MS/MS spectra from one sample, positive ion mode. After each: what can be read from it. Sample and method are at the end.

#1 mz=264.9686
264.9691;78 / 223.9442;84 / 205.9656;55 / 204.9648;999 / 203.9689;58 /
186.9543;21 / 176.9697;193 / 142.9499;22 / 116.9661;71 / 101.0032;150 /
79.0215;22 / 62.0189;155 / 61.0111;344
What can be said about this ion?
Reads as inorganic or metal-containing ion. tR 55 s.

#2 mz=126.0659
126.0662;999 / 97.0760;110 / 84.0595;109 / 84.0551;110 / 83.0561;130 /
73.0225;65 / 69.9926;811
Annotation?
Tentative composition C5H8N3O+. The call may need more than this one scan. tR 46 s.

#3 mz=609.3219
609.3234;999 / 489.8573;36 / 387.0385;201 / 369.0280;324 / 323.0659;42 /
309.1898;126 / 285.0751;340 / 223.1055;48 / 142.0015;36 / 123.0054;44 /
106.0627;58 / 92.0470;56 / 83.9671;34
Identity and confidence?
[M+Na]+ of C26H46N6O9; best candidate, uncertain: desmethylenylnocardamine, O=C1CCC(=O)N(O)CCCCCNC(=O)CCC(=O)N(O)CCCCNC(=O)CCC(=O)N(O)CCCCCN1. tR 62 s.
Assigned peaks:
92.0470 C4H7NNa+
106.0627 C5H9NNa+
123.0054 C4H4NaO3+
223.1055 C9H16N2NaO3+
609.3234 C26H46N6NaO9+ precursor
Chance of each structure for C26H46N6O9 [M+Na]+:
0.56 desmethylenylnocardamine, O=C1CCC(=O)N(O)CCCCCNC(=O)CCC(=O)N(O)CCCCNC(=O)CCC(=O)N(O)CCCCCN1
0.44 not listed

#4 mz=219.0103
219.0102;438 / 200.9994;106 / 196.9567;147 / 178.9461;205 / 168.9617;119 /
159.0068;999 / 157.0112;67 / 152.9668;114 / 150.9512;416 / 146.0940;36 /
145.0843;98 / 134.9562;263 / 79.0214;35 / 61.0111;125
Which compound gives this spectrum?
Neutral losses: H2O to 200.9994. Formula candidates: C5H8N4O2PS+ 0.12. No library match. tR 54 s.

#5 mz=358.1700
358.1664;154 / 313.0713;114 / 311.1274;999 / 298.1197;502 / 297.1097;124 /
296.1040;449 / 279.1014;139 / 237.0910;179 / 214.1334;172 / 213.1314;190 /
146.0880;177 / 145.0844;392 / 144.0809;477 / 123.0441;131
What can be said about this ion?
By mass alone: 144.0809 C10H10N+, 123.0441 C7H7O2+. No formula scored well. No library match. tR 140 s.

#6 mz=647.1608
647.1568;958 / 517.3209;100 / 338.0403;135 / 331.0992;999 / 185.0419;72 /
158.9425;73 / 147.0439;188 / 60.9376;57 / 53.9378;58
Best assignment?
[M+Na]+ of C28H32O16; probably isorhamnetin-3-O-rutinoside, COc1cc(-c2oc3cc(O)cc(O)c3c(=O)c2OC2OC(COC3OC(C)C(O)C(O)C3O)C(O)C(O)C2O)ccc1O or a near isomer. Class: Flavonoids. tR 142 s.
Assigned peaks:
147.0439 C9H7O2+
185.0419 C6H10NaO5+
331.0992 C12H20NaO9+
338.0403 C16H11NaO7+•
647.1568 C28H32NaO16+ precursor

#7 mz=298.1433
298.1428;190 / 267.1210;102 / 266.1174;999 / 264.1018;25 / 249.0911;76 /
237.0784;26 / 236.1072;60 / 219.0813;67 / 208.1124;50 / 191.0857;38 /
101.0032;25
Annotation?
[M+H]+ of C18H19NO3; best candidate, uncertain: Erythraline, COC1C=CC2=CCN3CCc4cc5c(cc4C23C1)OCO5. tR 117 s.
Assigned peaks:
208.1124 C15H14N+ loss of C3H6O3
219.0813 C16H11O+ loss of C2H9NO2
236.1072 C16H14NO+ loss of C2H6O2
249.0911 C17H13O2+ loss of CH7NO
266.1174 C17H16NO2+ loss of CH4O
298.1428 C18H20NO3+ precursor
Chance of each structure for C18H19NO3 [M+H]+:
0.65 Erythraline, COC1C=CC2=CCN3CCc4cc5c(cc4C23C1)OCO5
0.35 not listed

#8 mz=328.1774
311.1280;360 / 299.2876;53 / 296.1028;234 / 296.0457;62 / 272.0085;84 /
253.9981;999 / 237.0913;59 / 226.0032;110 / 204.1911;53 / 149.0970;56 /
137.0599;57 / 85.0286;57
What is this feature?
By mass alone: 149.0970 C10H13O+, 85.0286 C4H5O2+. No formula scored well. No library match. tR 97 s.

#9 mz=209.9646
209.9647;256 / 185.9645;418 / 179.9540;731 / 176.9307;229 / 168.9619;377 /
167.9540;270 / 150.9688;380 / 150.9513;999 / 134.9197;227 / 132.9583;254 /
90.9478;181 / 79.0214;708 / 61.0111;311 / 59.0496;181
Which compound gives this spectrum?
Reads as inorganic or metal-containing ion. tR 55 s.

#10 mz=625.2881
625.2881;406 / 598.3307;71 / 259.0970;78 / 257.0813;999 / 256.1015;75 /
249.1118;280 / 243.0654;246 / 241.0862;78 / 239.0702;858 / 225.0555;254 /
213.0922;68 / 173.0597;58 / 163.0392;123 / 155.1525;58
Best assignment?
Formula candidates: C31H45O13+ 0.19. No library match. tR 69 s.

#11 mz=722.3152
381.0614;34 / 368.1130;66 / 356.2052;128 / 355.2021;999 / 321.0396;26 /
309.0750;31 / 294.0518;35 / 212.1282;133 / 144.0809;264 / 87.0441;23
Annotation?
By mass alone: 144.0809 C10H10N+. Formula candidates: C37H49NNaO12+ 0.17. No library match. tR 138 s.

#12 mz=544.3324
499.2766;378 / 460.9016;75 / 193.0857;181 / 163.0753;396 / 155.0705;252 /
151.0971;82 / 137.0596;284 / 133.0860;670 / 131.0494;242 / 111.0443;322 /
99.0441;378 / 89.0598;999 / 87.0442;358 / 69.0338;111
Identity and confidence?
Tentative composition C24H50NO12+. tR 57 s.
Assigned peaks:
69.0338 C4H5O+
87.0442 C4H7O2+
89.0598 C4H9O2+
99.0441 C5H7O2+
111.0443 C6H7O2+
131.0494 C9H7O+
133.0860 C6H13O3+
137.0596 C8H9O2+
151.0971 C6H15O4+
155.0705 C8H11O3+
163.0753 C10H11O2+
193.0857 C11H13O3+
499.2766 C22H43O12+ loss of C2H7N

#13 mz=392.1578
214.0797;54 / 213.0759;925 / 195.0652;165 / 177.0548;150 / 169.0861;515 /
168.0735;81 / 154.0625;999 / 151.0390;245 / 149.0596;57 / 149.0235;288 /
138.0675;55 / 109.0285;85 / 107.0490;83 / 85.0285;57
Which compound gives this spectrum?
[M+NH4]+ of C16H22O10; a weak lead is 1-O-(3,4,5-Trimethoxybenzoyl)-b-D-glucopyranoside, COc1cc(C(=O)OC2OC(CO)C(O)C(O)C2O)cc(OC)c1OC or something close to it. Class: Tannins. tR 70 s.
Assigned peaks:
85.0285 C4H5O2+
107.0490 C7H7O+
109.0285 C6H5O2+
149.0235 C8H5O3+
149.0596 C9H9O2+
151.0390 C8H7O3+
154.0625 C8H10O3+•
169.0861 C9H13O3+
177.0548 C10H9O3+
195.0652 C10H11O4+ loss of C6H15NO6
213.0759 C10H13O5+ loss of C6H13NO5
Chance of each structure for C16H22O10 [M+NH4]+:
0.56 1-O-(3,4,5-Trimethoxybenzoyl)-b-D-glucopyranoside, COc1cc(C(=O)OC2OC(CO)C(O)C(O)C2O)cc(OC)c1OC
0.44 not listed

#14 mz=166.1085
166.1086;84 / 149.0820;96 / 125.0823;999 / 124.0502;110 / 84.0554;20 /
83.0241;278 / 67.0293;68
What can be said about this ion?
Tentative composition C7H12N5+. This scan alone may not settle the call. tR 12 s.
Assigned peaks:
67.0293 C3H3N2+ loss of C4H9N3
125.0823 C5H9N4+ loss of C2H3N
149.0820 C7H9N4+ loss of NH3
166.1086 C7H12N5+ precursor

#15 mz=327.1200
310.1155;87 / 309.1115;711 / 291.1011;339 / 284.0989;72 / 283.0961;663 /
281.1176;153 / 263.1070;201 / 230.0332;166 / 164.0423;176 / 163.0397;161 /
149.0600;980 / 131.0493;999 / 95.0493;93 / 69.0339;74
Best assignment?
By mass alone: 95.0493 C6H7O+, 69.0339 C4H5O+. No formula scored well. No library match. tR 119 s.

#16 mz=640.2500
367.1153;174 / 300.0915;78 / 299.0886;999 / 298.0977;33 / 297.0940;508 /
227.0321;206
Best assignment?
Formula candidates: C32H38N3O11+ 0.12. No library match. tR 113 s.

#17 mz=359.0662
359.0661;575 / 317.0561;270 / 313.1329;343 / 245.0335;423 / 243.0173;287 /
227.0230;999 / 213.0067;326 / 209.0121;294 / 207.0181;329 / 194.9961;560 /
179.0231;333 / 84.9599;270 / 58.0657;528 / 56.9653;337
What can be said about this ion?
Neutral losses: C2H2O to 317.0561, C5H8O4 to 227.0230. By mass alone: 58.0657 C3H8N+. Formula candidates: C12H15N4O7S+ 0.27. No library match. tR 110 s.

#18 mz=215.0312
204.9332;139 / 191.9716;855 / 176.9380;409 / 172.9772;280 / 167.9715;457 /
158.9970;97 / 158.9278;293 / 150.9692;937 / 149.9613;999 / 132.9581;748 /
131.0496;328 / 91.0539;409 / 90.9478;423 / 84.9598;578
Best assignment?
Reads as inorganic or metal-containing ion. tR 132 s.

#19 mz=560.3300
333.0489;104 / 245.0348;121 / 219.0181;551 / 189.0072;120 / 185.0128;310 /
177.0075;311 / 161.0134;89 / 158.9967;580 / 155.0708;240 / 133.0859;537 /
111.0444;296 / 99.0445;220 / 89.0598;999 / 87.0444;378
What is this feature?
Ion C24H50NO13+, likely [M+NH4]+ of C24H46O13; structure open. This scan alone may not settle the call. tR 66 s.
Assigned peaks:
87.0444 C4H7O2+
89.0598 C4H9O2+
99.0445 C5H7O2+
111.0444 C6H7O2+
133.0859 C6H13O3+
155.0708 C8H11O3+

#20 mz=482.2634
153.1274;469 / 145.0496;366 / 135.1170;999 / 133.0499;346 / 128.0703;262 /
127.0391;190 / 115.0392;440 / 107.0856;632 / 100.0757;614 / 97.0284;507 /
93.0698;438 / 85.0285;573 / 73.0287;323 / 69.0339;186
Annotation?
By mass alone: 153.1274 C10H17O+, 135.1170 C10H15+, 127.0391 C6H7O3+, 115.0392 C5H7O3+, 107.0856 C8H11+, 100.0757 C5H10NO+, 97.0284 C5H5O2+, 93.0698 C7H9+, 85.0285 C4H5O2+, 73.0287 C3H5O2+, 69.0339 C4H5O+. No formula scored well. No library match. tR 75 s.

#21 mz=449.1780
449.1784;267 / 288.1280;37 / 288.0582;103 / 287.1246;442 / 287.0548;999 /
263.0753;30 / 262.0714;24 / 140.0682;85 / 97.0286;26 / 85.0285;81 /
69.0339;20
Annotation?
Neutral losses: C6H10O5 to 287.1246. By mass alone: 85.0285 C4H5O2+. No formula scored well. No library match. tR 121 s.

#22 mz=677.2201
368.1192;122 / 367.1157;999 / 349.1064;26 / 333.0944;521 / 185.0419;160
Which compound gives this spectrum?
Tentative composition C34H38NaO13+. tR 119 s.
Assigned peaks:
185.0419 C6H10NaO5+
333.0944 C15H18NaO7+
367.1157 C19H20NaO6+

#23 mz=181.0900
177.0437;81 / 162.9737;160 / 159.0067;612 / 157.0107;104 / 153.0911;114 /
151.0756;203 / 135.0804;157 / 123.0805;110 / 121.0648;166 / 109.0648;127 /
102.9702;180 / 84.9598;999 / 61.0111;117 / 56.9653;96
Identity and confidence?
No formula scored well. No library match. tR 80 s.

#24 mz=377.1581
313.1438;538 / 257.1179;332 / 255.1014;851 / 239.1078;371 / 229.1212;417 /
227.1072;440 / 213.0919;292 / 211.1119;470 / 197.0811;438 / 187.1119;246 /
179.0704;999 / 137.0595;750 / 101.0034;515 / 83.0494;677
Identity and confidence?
Ion C20H25O7+, likely [M+H]+ of C20H24O7; structure open. tR 64 s.
Assigned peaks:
83.0494 C5H7O+
137.0595 C8H9O2+
179.0704 C10H11O3+ loss of C10H14O4
187.1119 C13H15O+ loss of C7H10O6
197.0811 C10H13O4+ loss of C10H12O3
211.1119 C15H15O+ loss of C5H10O6
213.0919 C14H13O2+ loss of C6H12O5
227.1072 C15H15O2+ loss of C5H10O5
239.1078 C16H15O2+ loss of C4H10O5
255.1014 C16H15O3+ loss of C4H10O4
257.1179 C16H17O3+ loss of C4H8O4
313.1438 C19H21O4+ loss of CH2O2 + H2O

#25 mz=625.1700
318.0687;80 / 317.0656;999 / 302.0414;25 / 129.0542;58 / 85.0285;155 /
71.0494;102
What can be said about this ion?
Formula candidates: C35H29O11+ 0.55; C27H33N2O13S+ 0.09. If right, neutral C35H28O11, [M+H]+. Assuming C35H29O11+: fragments: 317.0656 C16H13O7+, 129.0542 C6H9O3+, 85.0285 C4H5O2+, 71.0494 C4H7O+. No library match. tR 134 s.

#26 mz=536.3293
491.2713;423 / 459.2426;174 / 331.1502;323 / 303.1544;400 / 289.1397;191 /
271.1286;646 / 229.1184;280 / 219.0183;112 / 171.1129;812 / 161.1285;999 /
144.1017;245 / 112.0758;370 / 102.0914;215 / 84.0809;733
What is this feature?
Neutral losses: C2H7N to 491.2713. By mass alone: 171.1129 C8H15N2O2+, 161.1285 C7H17N2O2+, 112.0758 C6H10NO+, 102.0914 C5H12NO+, 84.0809 C5H10N+. Commonly read as 84.0809 (lysine or pipecolate immonium), though other structures fit. Formula candidates: C23H46N5O9+ 0.17. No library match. tR 78 s.

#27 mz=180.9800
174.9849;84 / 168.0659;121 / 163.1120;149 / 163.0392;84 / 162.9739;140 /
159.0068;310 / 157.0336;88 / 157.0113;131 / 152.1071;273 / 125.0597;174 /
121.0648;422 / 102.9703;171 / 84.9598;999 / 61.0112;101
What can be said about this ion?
No formula scored well. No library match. tR 91 s.

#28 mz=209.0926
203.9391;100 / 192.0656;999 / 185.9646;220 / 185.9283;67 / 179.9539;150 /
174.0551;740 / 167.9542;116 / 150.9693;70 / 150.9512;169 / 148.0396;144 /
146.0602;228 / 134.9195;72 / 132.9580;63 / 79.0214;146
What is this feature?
Tentative composition C10H13N2O3+. Another ion of the same compound would help confirm this. tR 71 s.
Assigned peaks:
146.0602 C9H8NO+ loss of CH5NO2
148.0396 C8H6NO2+ loss of C2H7NO
174.0551 C10H8NO2+ loss of H2O + NH3
192.0656 C10H10NO3+ loss of NH3

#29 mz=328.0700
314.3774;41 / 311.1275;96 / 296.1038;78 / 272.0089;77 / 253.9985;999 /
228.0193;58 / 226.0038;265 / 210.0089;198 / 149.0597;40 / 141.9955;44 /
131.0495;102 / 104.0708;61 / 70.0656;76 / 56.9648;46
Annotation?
By mass alone: 104.0708 C4H10NO2+, 70.0656 C4H8N+. No formula scored well. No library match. tR 101 s.

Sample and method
Acquired on: Q-Exactive plus
This injection: run type: standard; method: MS1 resolution 17K, TOP4; material: NIH standard mixture; dose: concentration level 1
Title: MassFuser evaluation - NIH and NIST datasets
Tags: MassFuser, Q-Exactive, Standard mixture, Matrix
